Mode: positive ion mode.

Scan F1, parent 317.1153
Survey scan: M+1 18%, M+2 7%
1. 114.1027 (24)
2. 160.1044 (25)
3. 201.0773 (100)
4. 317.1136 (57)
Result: The ion is C16H22KO4+. Another ion of the same compound would help confirm this. Eluted at 0.4 min. CE 30.

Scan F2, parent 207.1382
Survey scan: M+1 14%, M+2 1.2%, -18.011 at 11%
1. 91.0543 (18) C7H7+
2. 95.0857 (78) C7H11+
3. 119.0493 (47) C8H7O+ (loss of C5H12O)
4. 119.0856 (16) C9H11+ (loss of C4H8O2)
5. 121.1013 (17)
6. 123.0806 (65) C8H11O+ (loss of C5H8O)
7. 147.0442 (53)
8. 147.1171 (17) C11H15+ (loss of C2H4O2)
9. 149.0963 (45) C10H13O+ (loss of C3H6O)
10. 161.1326 (22) C12H17+ (loss of CH2O2)
11. 165.1276 (17) C11H17O+ (loss of C2H2O)
12. 175.0392 (100)
13. 189.1276 (29) C13H17O+ (loss of H2O)
14. 207.1382 (59) C13H19O2+ precursor
Result: The ion is C13H19O2+. Estimated probability 1.00. Eluted at 0.4 min. CE 30.
Ranked candidates for C13H18O2 [M+H]+: 4-Oxo-b-ionone, CC(=O)C=CC1=C(C)C(=O)CCC1(C)C: 8%; 3,5,5-trimethyl-4-[(E)-3-oxobut-1-enyl]cyclohex-2-en-1-one, CC(=O)C=CC1C(C)=CC(=O)CC1(C)C: 5%; other: 87%

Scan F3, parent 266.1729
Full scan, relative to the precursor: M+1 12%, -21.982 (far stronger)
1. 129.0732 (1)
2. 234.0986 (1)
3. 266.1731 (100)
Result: The ion is C13H25NNaO3+. Another ion of the same compound would help confirm this. Eluted at 0.5 min. CE 30.

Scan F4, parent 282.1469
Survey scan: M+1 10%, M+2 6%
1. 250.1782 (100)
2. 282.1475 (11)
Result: The ion is C13H25KNO3+. Another ion of the same compound would help confirm this. Much of the strong signal is not assigned to this ion. Eluted at 0.5 min. CE 30.

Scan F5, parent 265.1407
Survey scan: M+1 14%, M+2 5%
1. 73.0650 (11) C4H9O+
2. 97.1015 (10) C7H13+
3. 107.0857 (4)
4. 149.0233 (4)
5. 156.0846 (20) C8H14NS+
6. 218.9846 (9)
7. 220.0828 (100) C9H18NOS2+ (loss of C2H7N)
Result: Tentative composition C11H25N2OS2+. Another ion of the same compound would help confirm this. Estimated probability 0.82. Eluted at 0.6 min. CE 30.

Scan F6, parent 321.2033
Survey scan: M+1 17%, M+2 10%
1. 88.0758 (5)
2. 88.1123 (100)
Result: Fragments with one fitting formula: 88.1123 C5H14N+, 88.0758 C4H10NO+. Ranked ion formulas (unconfirmed): C15H33N2OS2+ (77% of fragment height). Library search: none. Eluted at 0.6 min. CE 30.

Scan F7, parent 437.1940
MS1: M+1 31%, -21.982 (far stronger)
1. 210.1857 (1)
2. 303.1210 (2) C15H20NaO5+
3. 437.1941 (100) C24H30NaO6+ precursor
Result: Tentative composition C24H30NaO6+. A better scan would help confirm this. Estimated probability 0.86. Eluted at 0.7 min. CE 30.
Ranked candidates for C24H30O6 [M+Na]+: Dimethyldibenzylidene sorbitol, Cc1ccc(C2OC3COC(c4ccc(C)c(C)c4)OC3C(C(O)CO)O2)cc1C: 30%; CCc1ccc(C2OC3COC(c4ccc(CC)cc4)OC3C(C(O)CO)O2)cc1: 12%; other: 58%

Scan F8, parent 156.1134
1. 84.0811 (15) C5H10N+ (loss of C2H4N2O)
2. 111.0919 (100) C6H11N2+ (loss of CH3NO)
3. 112.0760 (5) C6H10NO+ (loss of CH4N2)
4. 156.1137 (14) C7H14N3O+ precursor
Result: Ion C7H14N3O+, likely [M+H]+ of C7H13N3O; structure open. Class: Carboxylic acids and derivatives. Estimated probability 0.71. Eluted at 0.8 min. CE 30.

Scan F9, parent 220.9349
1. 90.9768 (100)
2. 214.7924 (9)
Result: Likely inorganic or metal-containing ion. Estimated probability 0.65. Eluted at 0.8 min. CE 30.

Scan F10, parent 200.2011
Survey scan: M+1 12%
1. 71.0857 (1) C5H11+
2. 74.0601 (2) C3H8NO+
3. 88.0759 (10) C4H10NO+
4. 95.0492 (1)
5. 102.0916 (6) C5H12NO+ (loss of C7H14)
6. 116.1070 (2) C6H14NO+ (loss of C6H12)
7. 141.0008 (3)
8. 158.0272 (1)
9. 182.0635 (10)
10. 200.2017 (100) C12H26NO+ precursor
Result: The ion is C12H26NO+. Estimated probability 0.99. Eluted at 1.0 min. CE 30.

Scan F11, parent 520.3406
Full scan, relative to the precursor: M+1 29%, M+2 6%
1. 86.0966 (7) C5H12N+
2. 125.0002 (3)
3. 184.0737 (100) C5H15NO4P+
4. 520.3412 (5) C26H51NO7P+ precursor
Result: Ion C26H51NO7P+, likely [M+H]+ of C26H50NO7P; structure open. Estimated probability 0.95. Eluted at 1.1 min. CE 30.

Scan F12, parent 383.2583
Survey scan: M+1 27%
1. 93.0703 (52) C7H9+
2. 95.0857 (27) C7H11+
3. 105.0702 (29) C8H9+
4. 107.0856 (24) C8H11+
5. 109.0650 (24) C7H9O+
6. 119.0857 (26) C9H11+
7. 121.1015 (27)
8. 145.1013 (36) C11H13+
9. 151.0763 (42) C9H11O2+
10. 157.1012 (42) C12H13+
11. 165.0918 (47) C10H13O2+
12. 203.1436 (40) C14H19O+
13. 221.1541 (94) C14H21O2+
14. 383.2597 (100) C25H35O3+ precursor
Result: Ion C25H35O3+, likely [M+H]+ of C25H34O3; structure open. Estimated probability 0.72. Eluted at 1.1 min. CE 30.
Ranked candidates for C25H34O3 [M+H]+: 5,6-epoxy-3-hydroxy-5,6-dihydro-12'-apo-beta-caroten-12'-al, CC(C=O)=CC=CC=C(C)C=CC=C(C)C=CC12OC1(C)CC(O)CC2(C)C: 25%; CC(C=O)=CC=CC=C(C)C=CC=C(C)C=C=C1C(C)(C)CC(O)CC1(C)O: 4%; CC(C=CC=C(C)C=CC1=C(C)C(=O)C(O)CC1(C)C)=CC=CC=C(C)CO (in silico): 3%; other: 68%

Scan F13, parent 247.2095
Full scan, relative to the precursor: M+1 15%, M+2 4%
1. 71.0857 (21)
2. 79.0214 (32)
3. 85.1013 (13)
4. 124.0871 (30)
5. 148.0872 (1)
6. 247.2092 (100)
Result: Fragments with one fitting formula: 85.1013 C6H13+, 71.0857 C5H11+. No confident formula. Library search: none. Eluted at 1.5 min. CE 30.

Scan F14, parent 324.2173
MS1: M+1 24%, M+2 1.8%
1. 149.0236 (100) C8H5O3+
2. 205.0862 (16)
3. 219.9676 (4)
Result: Tentative composition C18H30NO4+. Class: Benzene and substituted derivatives. Estimated probability 0.77. Eluted at 1.6 min. CE 30.

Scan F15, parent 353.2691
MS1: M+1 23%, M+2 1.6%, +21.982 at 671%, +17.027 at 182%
1. 81.0701 (25) C6H9+
2. 93.0701 (15) C7H9+
3. 95.0857 (28) C7H11+
4. 107.0857 (15) C8H11+
5. 109.1014 (20) C8H13+
6. 121.1013 (18)
7. 123.1170 (13) C9H15+
8. 135.1169 (19) C10H15+
9. 149.1326 (15) C11H17+
10. 163.1483 (12) C12H19+
11. 173.1327 (14) C13H17+
12. 243.2113 (22) C18H27+
13. 261.2216 (100) C18H29O+ (loss of C3H8O3)
14. 353.2689 (37) C21H37O4+ precursor
Result: A weak lead: MG 18:3, C21H36O4, [M+H]+. Estimated probability 0.57. Eluted at 1.7 min. CE 30.

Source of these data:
Species: Arabidopsis thaliana
Mass spectrometer: Thermo Q Exactive HF hybrid Orbitrap
Method: lipidomics, CSH C18, positive mode
Material: plant tissue
Dataset: Arabidopsis Nit1 knockout metabolomics
